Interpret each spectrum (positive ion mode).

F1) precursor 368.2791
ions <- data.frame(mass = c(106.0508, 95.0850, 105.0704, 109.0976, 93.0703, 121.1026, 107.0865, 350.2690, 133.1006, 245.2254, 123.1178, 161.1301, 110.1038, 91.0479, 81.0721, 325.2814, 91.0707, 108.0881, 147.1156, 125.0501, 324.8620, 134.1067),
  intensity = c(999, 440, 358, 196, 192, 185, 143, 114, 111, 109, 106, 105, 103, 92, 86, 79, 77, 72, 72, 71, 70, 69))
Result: The ion is C21H38NO4+. tR 6.8 min.

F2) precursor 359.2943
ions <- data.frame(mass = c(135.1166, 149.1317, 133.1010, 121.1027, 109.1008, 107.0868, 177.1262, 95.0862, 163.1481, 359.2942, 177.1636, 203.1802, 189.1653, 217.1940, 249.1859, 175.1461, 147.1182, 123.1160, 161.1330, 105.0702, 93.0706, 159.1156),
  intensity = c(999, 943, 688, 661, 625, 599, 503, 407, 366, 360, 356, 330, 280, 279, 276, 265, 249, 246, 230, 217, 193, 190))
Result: Tentatively Lithocholic acid, CC(CCC(=O)O)C1CCC2C3CCC4CC(O)CCC4(C)C3CCC12C (C24H40O3, [M+H-H2O]+). Likely class: Steroids and steroid derivatives. Estimated probability 0.58. tR 6.9 min.
Assigned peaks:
359.2942 C24H39O2+ precursor
217.1940 C16H25+
177.1636 C13H21+
163.1481 C12H19+
161.1330 C12H17+
149.1317 C11H17+
135.1166 C10H15+
133.1010 C10H13+
123.1160 C9H15+
109.1008 C8H13+
105.0702 C8H9+
95.0862 C7H11+
93.0706 C7H9+
Ranked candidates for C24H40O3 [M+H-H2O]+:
Lithocholic acid, CC(CCC(=O)O)C1CCC2C3CCC4CC(O)CCC4(C)C3CCC12C (58%)
CC(CCC(=O)O)C1CCC2C3CCC4CCCC(O)C4(C)C3CCC12C (4%)
7alpha-Hydroxy-5beta-cholan-24-oic Acid, CC(CCC(=O)O)C1CCC2C3C(O)CC4CCCCC4(C)C3CCC12C (3%)
none of these (35%)

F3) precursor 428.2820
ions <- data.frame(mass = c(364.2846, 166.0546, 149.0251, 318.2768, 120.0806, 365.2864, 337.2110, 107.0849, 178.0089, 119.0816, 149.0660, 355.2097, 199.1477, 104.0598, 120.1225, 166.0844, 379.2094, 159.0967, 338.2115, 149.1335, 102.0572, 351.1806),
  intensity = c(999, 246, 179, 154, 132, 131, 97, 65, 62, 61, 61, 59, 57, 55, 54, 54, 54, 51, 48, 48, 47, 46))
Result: Best ion formula, uncertain: C23H42NO4S+. Estimated probability 0.55. tR 6.7 min.
Assigned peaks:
364.2846 C22H38NO3+ (CH4OS lost)
199.1477 C15H19+
120.0806 C8H10N+
107.0849 C8H11+

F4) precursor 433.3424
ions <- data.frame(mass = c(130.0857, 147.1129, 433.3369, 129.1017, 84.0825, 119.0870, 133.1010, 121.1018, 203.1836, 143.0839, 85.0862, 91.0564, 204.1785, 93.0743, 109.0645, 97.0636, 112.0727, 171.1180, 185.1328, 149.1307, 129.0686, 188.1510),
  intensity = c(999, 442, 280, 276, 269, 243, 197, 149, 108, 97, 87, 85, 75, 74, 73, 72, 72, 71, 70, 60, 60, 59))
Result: Tentatively the lipid FA 20:4 amide of lysine (C26H44N2O3, [M+H]+). This scan alone may not settle the call. Estimated probability 0.55. tR 6.0 min.
Assigned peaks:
433.3369 C26H45N2O3+ precursor
185.1328 C14H17+
147.1129 C6H15N2O2+
133.1010 C10H13+
130.0857 C6H12NO2+
129.1017 C6H13N2O+
121.1018 C9H13+
109.0645 C7H9O+

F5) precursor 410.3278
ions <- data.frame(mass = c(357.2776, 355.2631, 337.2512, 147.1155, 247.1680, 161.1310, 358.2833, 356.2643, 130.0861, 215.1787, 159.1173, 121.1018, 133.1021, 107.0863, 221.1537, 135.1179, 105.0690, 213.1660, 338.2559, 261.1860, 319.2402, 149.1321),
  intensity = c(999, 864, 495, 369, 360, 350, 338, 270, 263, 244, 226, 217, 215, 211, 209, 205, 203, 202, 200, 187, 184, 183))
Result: The ion is C24H44NO4+. tR 6.0 min.

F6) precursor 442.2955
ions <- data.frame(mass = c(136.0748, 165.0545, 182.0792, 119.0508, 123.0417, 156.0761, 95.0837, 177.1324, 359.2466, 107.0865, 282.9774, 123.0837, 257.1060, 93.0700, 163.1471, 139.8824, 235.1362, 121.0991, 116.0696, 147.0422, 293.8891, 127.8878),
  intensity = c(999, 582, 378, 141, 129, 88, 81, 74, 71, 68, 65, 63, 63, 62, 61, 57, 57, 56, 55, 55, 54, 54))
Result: Probably FA 18:3 amide of tyrosine, C27H39NO4, as [M+H]+. Estimated probability 0.76. tR 6.1 min.
Assigned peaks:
165.0545 C9H9O3+
163.1471 C12H19+
136.0748 C8H10NO+
116.0696 C5H10NO2+
93.0700 C7H9+

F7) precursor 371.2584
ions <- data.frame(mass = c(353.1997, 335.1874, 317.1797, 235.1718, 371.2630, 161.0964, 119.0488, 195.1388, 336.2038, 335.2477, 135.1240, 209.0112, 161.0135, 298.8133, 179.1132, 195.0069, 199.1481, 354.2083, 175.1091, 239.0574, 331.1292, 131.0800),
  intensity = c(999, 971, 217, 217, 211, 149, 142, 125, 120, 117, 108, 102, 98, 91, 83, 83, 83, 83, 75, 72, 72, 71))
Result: The ion is C24H35O3+. This scan alone may not settle the call. Much of the strong signal is not assigned to this ion. tR 6.5 min.

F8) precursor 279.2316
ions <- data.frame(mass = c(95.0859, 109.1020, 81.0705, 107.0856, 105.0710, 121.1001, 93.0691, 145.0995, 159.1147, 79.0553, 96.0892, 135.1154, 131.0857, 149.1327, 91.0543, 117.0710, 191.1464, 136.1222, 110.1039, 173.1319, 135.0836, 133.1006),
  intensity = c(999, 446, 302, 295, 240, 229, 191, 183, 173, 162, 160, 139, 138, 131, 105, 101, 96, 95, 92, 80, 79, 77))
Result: The ion is C18H31O2+. This scan alone may not settle the call. Estimated probability 0.98. tR 6.5 min.
Assigned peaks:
149.1327 C11H17+
133.1006 C10H13+
131.0857 C10H11+
121.1001 C9H13+
109.1020 C8H13+
107.0856 C8H11+
95.0859 C7H11+
93.0691 C7H9+
91.0543 C7H7+
81.0705 C6H9+

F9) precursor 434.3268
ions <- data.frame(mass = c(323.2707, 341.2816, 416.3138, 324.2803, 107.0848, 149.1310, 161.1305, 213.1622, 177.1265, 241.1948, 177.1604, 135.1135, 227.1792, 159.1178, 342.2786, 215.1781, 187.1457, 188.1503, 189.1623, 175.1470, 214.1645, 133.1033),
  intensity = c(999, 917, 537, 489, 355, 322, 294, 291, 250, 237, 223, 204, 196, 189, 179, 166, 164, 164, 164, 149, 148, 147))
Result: The ion is C26H44NO4+. This scan alone may not settle the call. tR 6.1 min.

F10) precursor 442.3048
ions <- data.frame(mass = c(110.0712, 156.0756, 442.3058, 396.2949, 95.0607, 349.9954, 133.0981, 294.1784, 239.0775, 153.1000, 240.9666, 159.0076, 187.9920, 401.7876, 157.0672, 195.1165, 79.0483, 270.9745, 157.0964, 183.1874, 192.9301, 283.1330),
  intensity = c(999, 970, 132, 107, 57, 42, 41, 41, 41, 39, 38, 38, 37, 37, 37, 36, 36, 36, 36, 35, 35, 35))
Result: Tentatively His-C20:4, CCCCCC=CCC=CCC=CCC=CCCCC(=O)NC(Cc1ncc[nH]1)C(=O)O or a related isomer (C26H39N3O3, [M+H]+). This scan alone may not settle the call. Estimated probability 0.52. tR 6.0 min.
Assigned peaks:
442.3058 C26H40N3O3+ precursor
156.0756 C6H10N3O2+
110.0712 C5H8N3+
95.0607 C5H7N2+

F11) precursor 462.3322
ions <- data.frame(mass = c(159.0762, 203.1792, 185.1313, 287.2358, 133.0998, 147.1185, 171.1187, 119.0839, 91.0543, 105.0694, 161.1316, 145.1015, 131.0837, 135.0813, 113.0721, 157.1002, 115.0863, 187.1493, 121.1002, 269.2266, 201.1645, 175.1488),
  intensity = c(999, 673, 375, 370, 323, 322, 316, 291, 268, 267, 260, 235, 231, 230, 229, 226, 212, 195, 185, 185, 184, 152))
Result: C26H44N3O4+; most likely C26H43N3O4 as [M+H]+. No structure assigned. This scan alone may not settle the call. Estimated probability 0.71. tR 6.6 min.
Assigned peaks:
287.2358 C20H31O+
269.2266 C20H29+
203.1792 C15H23+
201.1645 C15H21+
185.1313 C14H17+
175.1488 C13H19+
161.1316 C12H17+
159.0762 C6H11N2O3+
157.1002 C12H13+
145.1015 C11H13+
121.1002 C9H13+
115.0863 C5H11N2O+
105.0694 C8H9+
91.0543 C7H7+

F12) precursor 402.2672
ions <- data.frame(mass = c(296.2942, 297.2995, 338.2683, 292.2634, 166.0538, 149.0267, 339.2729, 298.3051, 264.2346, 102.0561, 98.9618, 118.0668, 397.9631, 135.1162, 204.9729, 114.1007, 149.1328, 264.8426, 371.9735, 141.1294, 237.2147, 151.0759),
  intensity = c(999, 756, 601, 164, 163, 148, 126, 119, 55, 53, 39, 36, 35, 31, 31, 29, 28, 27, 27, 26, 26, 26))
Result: C21H40NO4S+; most likely C21H39NO4S as [M+H]+. No structure assigned. Likely class: Carboxylic acids and derivatives. Estimated probability 0.73. tR 6.5 min.
Assigned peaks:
338.2683 C20H36NO3+ (CH4OS lost)
296.2942 C19H38NO+
292.2634 C19H34NO+
166.0538 C5H12NO3S+
149.0267 C5H9O3S+

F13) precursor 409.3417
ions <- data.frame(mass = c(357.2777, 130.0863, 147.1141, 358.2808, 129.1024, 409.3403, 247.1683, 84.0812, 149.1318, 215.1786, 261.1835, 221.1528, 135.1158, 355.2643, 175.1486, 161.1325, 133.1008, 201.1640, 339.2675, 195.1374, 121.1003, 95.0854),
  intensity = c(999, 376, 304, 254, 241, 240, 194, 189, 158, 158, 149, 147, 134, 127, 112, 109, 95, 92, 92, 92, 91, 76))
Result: Best ion formula, uncertain: C24H45N2O3+. tR 6.0 min.

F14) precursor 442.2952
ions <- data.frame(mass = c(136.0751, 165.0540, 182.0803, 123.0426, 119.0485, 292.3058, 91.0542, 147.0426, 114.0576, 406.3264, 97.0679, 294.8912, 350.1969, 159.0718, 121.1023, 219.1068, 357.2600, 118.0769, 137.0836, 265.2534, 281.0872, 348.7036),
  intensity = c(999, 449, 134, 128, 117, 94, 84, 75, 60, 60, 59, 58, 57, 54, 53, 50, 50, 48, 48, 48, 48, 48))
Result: Probably FA 18:3 amide of tyrosine, C27H39NO4, as [M+H]+. Estimated probability 0.76. tR 6.9 min.
Assigned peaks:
182.0803 C9H12NO3+
165.0540 C9H9O3+
136.0751 C8H10NO+
119.0485 C8H7O+
91.0542 C7H7+

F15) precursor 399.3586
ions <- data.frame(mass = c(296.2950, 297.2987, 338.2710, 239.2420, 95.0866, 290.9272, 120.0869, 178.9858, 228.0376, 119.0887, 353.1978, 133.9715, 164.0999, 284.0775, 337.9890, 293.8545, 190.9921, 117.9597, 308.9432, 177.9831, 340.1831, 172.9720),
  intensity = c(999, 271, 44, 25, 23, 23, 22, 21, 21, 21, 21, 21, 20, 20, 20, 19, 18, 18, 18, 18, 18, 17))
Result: Likely pendecamaine, CCCCCCCCCCCCCCCC(=O)NCCC[N+](C)(C)CC(=O)[O-] or a close isomer (C23H46N2O3, [M+H]+). This scan alone may not settle the call. Estimated probability 0.76. tR 6.5 min.
Assigned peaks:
296.2950 C19H38NO+
Ranked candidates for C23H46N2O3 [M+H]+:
pendecamaine, CCCCCCCCCCCCCCCC(=O)NCCC[N+](C)(C)CC(=O)[O-] (76%)
none of these (24%)

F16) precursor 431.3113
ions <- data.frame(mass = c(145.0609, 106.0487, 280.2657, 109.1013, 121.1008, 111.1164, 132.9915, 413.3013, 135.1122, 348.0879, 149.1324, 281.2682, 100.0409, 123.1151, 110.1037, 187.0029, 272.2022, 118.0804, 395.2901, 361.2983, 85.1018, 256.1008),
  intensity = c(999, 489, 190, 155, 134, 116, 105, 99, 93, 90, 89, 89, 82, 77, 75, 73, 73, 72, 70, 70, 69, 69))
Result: Best ion formula, uncertain: C22H43N2O6+. Estimated probability 0.81. tR 6.5 min.
Assigned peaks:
413.3013 C22H41N2O5+ (H2O lost)
395.2901 C22H39N2O4+ (2 H2O lost)
149.1324 C11H17+
145.0609 C5H9N2O3+
135.1122 C5H15N2O2+
121.1008 C9H13+
111.1164 C8H15+
109.1013 C8H13+
85.1018 C6H13+

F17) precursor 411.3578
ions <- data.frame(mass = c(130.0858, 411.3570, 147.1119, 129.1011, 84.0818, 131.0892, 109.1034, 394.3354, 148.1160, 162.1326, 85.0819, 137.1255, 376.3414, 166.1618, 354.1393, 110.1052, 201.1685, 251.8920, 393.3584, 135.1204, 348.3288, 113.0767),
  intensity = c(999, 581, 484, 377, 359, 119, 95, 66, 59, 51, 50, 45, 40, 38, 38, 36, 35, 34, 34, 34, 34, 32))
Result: C24H47N2O3+; most likely C24H46N2O3 as [M+H]+. No structure assigned. Likely class: Carboxylic acids and derivatives. This scan alone may not settle the call. Estimated probability 0.72. tR 6.3 min.
Assigned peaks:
411.3570 C24H47N2O3+ precursor
147.1119 C6H15N2O2+
130.0858 C6H12NO2+
129.1011 C6H13N2O+

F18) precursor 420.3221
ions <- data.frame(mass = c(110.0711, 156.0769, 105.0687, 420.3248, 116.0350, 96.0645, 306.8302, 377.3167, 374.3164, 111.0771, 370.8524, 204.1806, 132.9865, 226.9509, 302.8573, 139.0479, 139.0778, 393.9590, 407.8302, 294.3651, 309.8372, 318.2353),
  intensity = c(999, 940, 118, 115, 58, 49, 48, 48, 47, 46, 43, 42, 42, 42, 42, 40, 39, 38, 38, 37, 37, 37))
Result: C24H42N3O3+; most likely C24H41N3O3 as [M+H]+. No structure assigned. Likely class: Carboxylic acids and derivatives. This scan alone may not settle the call. Estimated probability 0.89. tR 6.3 min.
Assigned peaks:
420.3248 C24H42N3O3+ precursor
377.3167 C23H41N2O2+ (HNCO lost)
374.3164 C23H40N3O+ (CH2O2 lost)
156.0769 C6H10N3O2+
116.0350 C4H6NO3+
110.0711 C5H8N3+

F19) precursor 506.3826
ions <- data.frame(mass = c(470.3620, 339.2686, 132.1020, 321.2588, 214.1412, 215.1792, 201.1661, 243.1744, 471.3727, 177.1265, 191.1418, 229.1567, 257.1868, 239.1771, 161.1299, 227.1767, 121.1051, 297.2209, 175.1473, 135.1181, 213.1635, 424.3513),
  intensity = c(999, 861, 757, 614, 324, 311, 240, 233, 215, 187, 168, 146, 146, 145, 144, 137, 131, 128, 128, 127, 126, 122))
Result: Best ion formula, uncertain: C30H52NO5+. This ion alone may not settle the call. tR 6.2 min.

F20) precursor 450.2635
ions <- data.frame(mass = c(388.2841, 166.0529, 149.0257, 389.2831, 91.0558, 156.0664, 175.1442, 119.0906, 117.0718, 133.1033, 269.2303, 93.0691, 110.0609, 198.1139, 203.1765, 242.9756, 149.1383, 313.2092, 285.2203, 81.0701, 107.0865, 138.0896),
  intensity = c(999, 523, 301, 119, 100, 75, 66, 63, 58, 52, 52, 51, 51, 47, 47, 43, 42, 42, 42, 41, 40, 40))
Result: Best ion formula, uncertain: C23H41NNaO4S+. This ion alone may not settle the call. tR 6.7 min.

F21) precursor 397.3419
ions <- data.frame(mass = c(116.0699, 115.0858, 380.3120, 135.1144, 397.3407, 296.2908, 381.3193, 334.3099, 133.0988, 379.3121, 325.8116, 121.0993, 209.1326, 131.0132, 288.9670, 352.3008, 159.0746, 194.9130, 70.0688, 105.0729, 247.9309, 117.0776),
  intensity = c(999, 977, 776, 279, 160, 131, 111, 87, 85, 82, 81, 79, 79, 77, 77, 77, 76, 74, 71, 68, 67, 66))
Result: Probably FA 18:1 amide of ornithine, C23H44N2O3, as [M+H]+. Estimated probability 0.76. tR 6.2 min.
Assigned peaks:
397.3407 C23H45N2O3+ precursor
334.3099 C22H40NO+ (CH5NO2 lost)
209.1326 C16H17+
116.0699 C5H10NO2+
115.0858 C5H11N2O+

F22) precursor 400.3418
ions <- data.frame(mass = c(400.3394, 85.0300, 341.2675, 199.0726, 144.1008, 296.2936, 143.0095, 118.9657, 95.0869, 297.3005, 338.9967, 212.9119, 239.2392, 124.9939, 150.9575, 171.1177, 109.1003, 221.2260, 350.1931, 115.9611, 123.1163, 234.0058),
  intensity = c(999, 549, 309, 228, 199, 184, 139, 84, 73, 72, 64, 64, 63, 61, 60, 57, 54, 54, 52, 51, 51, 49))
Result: The ion is C23H46NO4+. tR 6.7 min.

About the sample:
Organism: Mus musculus
Mass spectrometer: impact
Extract: methanol-water (1:1)
Health: healthy
Method: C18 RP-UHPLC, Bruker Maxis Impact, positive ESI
Material: caecum tissue
Data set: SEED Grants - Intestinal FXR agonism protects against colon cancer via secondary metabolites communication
Tags: SEED Grants, Mouse, GNPS, Metabolomics
MassIVE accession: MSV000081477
